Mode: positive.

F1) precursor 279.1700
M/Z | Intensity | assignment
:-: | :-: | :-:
86.097 | 13.4 | C5H12N+
103.053 | 11.3 | C8H7+
110.072 | 2.9 | 
120.080 | 100.0 | 
121.084 | 10.8 | 
166.084 | 2.1 | 
201.046 | 2.3 | 
219.058 | 2.7 | 
-> [M+H]+ of C15H22N2O3; a weak lead is H-Phe-Leu-OH, CC(C)CC(NC(=O)C(N)Cc1ccccc1)C(=O)O or something close to it. Class: Carboxylic acids and derivatives. Estimated probability 0.55. Retention 183 s.

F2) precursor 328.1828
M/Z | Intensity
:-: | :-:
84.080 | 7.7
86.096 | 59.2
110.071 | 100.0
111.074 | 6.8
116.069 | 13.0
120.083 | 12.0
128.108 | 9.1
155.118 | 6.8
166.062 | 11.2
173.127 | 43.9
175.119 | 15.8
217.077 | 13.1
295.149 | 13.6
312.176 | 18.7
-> Small ions: 110.071 C5H8N3+, 86.096 C5H12N+, 84.080 C5H10N+. Commonly read as 110.071 (histidine immonium), 86.096 (leucine or isoleucine immonium), though other structures fit. Retention 183 s.

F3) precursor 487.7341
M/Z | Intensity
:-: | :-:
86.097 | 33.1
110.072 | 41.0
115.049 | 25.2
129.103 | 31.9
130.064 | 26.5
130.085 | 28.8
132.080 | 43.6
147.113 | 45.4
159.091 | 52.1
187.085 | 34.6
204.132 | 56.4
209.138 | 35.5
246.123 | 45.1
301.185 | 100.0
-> Small ions: 159.091 C10H11N2+, 132.080 C9H10N+, 130.064 C9H8N+, 129.103 C6H13N2O+, 115.049 C4H7N2O2+. Commonly read as 159.091 (tryptophan immonium), 130.064 (indole methylene), though other structures fit. Retention 185 s.

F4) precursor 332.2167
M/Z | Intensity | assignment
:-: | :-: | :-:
86.097 | 40.4 | C5H12N+
87.056 | 4.3 | 
110.071 | 12.7 | C5H8N3+
120.079 | 18.2 | 
121.086 | 3.9 | 
128.107 | 12.0 | C7H14NO+
130.065 | 11.9 | C9H8N+
130.085 | 5.6 | C6H12NO2+
132.101 | 5.7 | C6H14NO2+
159.091 | 7.3 | C10H11N2+
173.129 | 100.0 | C8H17N2O2+
174.128 | 10.8 | C12H16N+
175.087 | 9.1 | 
245.186 | 9.9 | C12H25N2O3+ (loss of C3H5NO2)
-> [M+H]+ of C15H29N3O5; a weak lead is Ser-Ile-Leu, CCC(C)C(NC(=O)C(N)CO)C(=O)NC(CC(C)C)C(=O)O or something close to it. Class: Carboxylic acids and derivatives. Estimated probability 0.50. Retention 185 s.
Chance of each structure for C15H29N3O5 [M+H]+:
Ser-Ile-Ile, CCC(C)C(NC(=O)C(NC(=O)C(N)CO)C(C)CC)C(=O)O 0.16
Ser-Ile-Leu, CCC(C)C(NC(=O)C(N)CO)C(=O)NC(CC(C)C)C(=O)O 0.10
Ser-Leu-Leu, CC(C)CC(NC(=O)C(CC(C)C)NC(=O)C(N)CO)C(=O)O 0.04
Ser-Leu-Ile, CCC(C)C(NC(=O)C(CC(C)C)NC(=O)C(N)CO)C(=O)O 0.04
something else 0.66

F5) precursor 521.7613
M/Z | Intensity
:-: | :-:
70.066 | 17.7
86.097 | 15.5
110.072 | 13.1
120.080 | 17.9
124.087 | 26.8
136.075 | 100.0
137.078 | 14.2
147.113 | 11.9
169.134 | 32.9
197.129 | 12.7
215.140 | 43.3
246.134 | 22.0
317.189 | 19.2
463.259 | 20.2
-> Small ions: 169.134 C9H17N2O+, 136.075 C8H10NO+. Commonly read as 136.075 (tyrosine immonium), though other structures fit. Retention 187 s.

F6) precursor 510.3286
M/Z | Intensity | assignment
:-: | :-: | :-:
70.067 | 16.3 | 
86.097 | 29.3 | C5H12N+
110.070 | 36.4 | C5H8N3+
116.070 | 16.5 | C5H10NO2+
120.082 | 52.3 | 
136.075 | 100.0 | C8H10NO+
169.132 | 70.6 | 
171.148 | 17.1 | C9H19N2O+
175.118 | 16.7 | C6H15N4O2+
197.128 | 45.3 | C10H17N2O2+
229.153 | 23.2 | C11H21N2O3+
312.192 | 22.1 | C15H26N3O4+
364.125 | 16.7 | 
474.269 | 15.9 | 
-> Ion C25H44N5O6+, likely [M+H]+ of C25H43N5O6; structure open. Class: Polypeptides. This scan alone may not settle the call. Estimated probability 0.91. Retention 187 s.
Chance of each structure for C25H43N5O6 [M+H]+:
CC(C)C(N)C(=O)NC(C(=O)N1CCCC1C(=O)NC(C(=O)N1CCCC1C(=O)O)C(C)C)C(C)C 0.43
CC(C)C(NC(=O)C1CCCN1)C(=O)NC(C(=O)NC(C(=O)N1CCCC1C(=O)O)C(C)C)C(C)C (in silico) 0.03
something else 0.54

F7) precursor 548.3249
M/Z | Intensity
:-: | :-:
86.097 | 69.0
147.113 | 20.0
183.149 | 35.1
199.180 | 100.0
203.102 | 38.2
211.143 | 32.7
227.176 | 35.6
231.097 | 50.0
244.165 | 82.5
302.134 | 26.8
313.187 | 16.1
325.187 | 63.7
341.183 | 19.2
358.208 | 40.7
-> Best ion formula, uncertain: C27H50NO8S+. The call may need more than this one scan. Much of the strong signal is not assigned to this ion. Retention 188 s.

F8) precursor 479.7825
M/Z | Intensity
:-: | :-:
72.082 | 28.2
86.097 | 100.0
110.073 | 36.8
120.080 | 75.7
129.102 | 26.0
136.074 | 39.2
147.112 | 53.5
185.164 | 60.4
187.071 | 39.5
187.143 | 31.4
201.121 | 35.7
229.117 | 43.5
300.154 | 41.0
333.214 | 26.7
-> Small ions: 147.112 C6H15N2O2+, 129.102 C6H13N2O+. Retention 188 s.

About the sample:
Source: Mus musculus
Mass spectrometer: impact
Method: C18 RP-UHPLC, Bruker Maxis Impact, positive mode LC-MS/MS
